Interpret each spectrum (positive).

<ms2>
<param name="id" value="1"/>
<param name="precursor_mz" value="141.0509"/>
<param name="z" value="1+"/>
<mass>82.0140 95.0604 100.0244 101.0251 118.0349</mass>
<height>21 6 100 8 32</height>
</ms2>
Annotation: Likely magnesium adduct ion: MgC4H9N2O2+. RT 0.2 min.

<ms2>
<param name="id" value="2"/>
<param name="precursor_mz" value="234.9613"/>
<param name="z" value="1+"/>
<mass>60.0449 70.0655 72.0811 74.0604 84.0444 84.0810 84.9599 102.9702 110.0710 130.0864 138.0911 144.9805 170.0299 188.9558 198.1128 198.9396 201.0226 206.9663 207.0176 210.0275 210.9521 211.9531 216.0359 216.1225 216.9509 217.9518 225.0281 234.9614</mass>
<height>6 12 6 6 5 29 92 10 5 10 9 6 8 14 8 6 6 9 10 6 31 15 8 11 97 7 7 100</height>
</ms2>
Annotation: Reads as inorganic or metal-containing ion. A better scan would help confirm this. RT 0.2 min.

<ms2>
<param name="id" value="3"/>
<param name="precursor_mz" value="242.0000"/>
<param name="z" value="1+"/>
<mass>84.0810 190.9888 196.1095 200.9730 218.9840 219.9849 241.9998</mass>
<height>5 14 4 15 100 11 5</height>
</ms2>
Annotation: Reads as inorganic or metal-containing ion. RT 0.2 min.

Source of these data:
Species: Rattus norvegicus
Acquired on: Q Exactive
Preparation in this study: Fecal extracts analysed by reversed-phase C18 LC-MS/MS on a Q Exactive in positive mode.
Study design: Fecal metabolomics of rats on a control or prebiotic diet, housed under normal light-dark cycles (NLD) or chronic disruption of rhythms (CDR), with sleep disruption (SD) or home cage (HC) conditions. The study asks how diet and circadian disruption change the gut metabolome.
This injection: treatment: control diet; material: feces
Project: ONR Primary - Rat - fecal
Keywords: ONR, Stool, metabolomics, sleep, GNPS
